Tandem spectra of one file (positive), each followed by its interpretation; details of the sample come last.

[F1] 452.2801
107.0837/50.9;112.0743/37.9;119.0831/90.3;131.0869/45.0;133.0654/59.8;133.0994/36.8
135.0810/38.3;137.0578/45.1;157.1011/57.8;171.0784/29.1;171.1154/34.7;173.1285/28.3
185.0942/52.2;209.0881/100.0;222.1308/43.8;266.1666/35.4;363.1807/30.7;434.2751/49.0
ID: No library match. No confident formula. Fragments with one fitting formula: 157.1011 C12H13+, 135.0810 C9H11O+. Elutes at 173 s.

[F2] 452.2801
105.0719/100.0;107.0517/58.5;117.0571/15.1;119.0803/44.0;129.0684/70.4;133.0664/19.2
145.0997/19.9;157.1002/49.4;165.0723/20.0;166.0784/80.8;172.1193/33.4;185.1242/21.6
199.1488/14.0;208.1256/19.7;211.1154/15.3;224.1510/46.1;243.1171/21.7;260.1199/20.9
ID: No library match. Tentative formulas, best first: C20H42N3O6S+ (97% of fragment height). Fragments with one fitting formula: 119.0803 C4H11N2O2+. Elutes at 173 s.

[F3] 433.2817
156.0662/10.5 C7H10NO3+;156.0886/3.0;156.1133/49.5 C7H14N3O+;156.1669/1.8;278.1689/1.4;279.8113/1.2
398.1678/3.2;398.2452/1.3;416.2730/8.8;430.3437/1.4;433.2812/100.0 precursor
ID: Tentative composition C23H37N4O4+. A better scan would help confirm this. (p = 0.72). Elutes at 174 s.

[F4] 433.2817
112.0405/7.7;128.0996/9.2;128.1171/33.4 C6H14N3+;128.1586/2.8;136.1103/11.7;156.1125/100.0 C7H14N3O+
156.1367/9.6;260.1526/2.5;272.1574/23.1 C21H20+•;296.1878/4.4
ID: Tentative composition C23H37N4O4+. A better scan would help confirm this. (p = 0.72). Elutes at 174 s.

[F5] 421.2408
177.0890/72.1 C7H9N6+;191.1029/2.7;207.0990/100.0 C8H11N6O+;207.1813/3.4;207.2602/2.4;208.0939/4.7
253.1409/6.9;283.1500/25.4 C10H23N2O7+;284.1544/7.8;329.1913/9.6 C13H25N6O4+ loss of C3H8O3
ID: Likely COCOCN(COC)c1nc(N(COC)COC)nc(N(COC)COC)n1 (C16H32N6O7, [M+H]+). (p = 0.75). Elutes at 174 s.
Possible structures for C16H32N6O7 [M+H]+ (probability): 75% COCOCN(COC)c1nc(N(COC)COC)nc(N(COC)COC)n1; 25% other

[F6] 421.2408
177.0884/11.8 C7H9N6+;206.1518/3.0;207.1003/39.0 C12H15O3+;208.0933/7.6 C6H14N3O5+;253.1378/3.2;283.1497/100.0 C10H23N2O7+
284.1544/11.3;329.1910/7.3 C13H25N6O4+ loss of C3H8O3;359.2054/43.1 C14H27N6O5+ from *CN(COC)c1nc(N(COC)COC)nc(N(COC)COC)n1;360.1975/3.8
ID: Likely COCOCN(COC)c1nc(N(COC)COC)nc(N(COC)COC)n1 (C16H32N6O7, [M+H]+). Likely class: Organonitrogen compounds. (p = 0.74). Elutes at 176 s.
Possible structures for C16H32N6O7 [M+H]+ (probability): 74% COCOCN(COC)c1nc(N(COC)COC)nc(N(COC)COC)n1; 26% other

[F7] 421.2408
177.0884/87.9 C7H9N6+;177.1301/4.5;193.1141/6.1;207.0225/3.3;207.0978/100.0;207.1593/2.1
208.1059/19.9;211.1065/2.7;228.1412/4.3;253.1362/4.2;254.2796/3.3;283.1512/55.2 C10H23N2O7+
313.1556/2.5;313.1733/2.5;329.1891/16.8
ID: Likely COCOCN(COC)c1nc(N(COC)COC)nc(N(COC)COC)n1 (C16H32N6O7, [M+H]+). (p = 0.75). Elutes at 176 s.
Possible structures for C16H32N6O7 [M+H]+ (probability): 75% COCOCN(COC)c1nc(N(COC)COC)nc(N(COC)COC)n1; 25% other

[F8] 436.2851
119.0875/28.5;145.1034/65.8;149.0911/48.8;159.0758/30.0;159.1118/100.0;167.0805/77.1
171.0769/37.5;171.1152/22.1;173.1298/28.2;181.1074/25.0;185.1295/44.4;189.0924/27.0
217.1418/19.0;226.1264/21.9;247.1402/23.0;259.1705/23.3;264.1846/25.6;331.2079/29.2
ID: Tentative composition C28H38NO3+. A better scan would help confirm this. Much of the strong signal is not assigned to this ion. Elutes at 186 s.

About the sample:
Source: Salinispora goodfellowii
Instrument: 6520 Quadrupole Time-of-Flight LC/MS
Study design: Twenty-one Salinispora strains were grown in A1 medium in triplicate and extracted with ethyl acetate after 7 and 12 days of culture. The study profiles chemical diversity (chemotyping) across species and strains, with medium blanks as controls.
Extract: ethyl acetate
Strain: CNY_666
Setting: isolation site: Madeira Islands
Medium: A1 medium
Time: day 12
Data set: Salinispora chemotyping project
Tags: salinispora
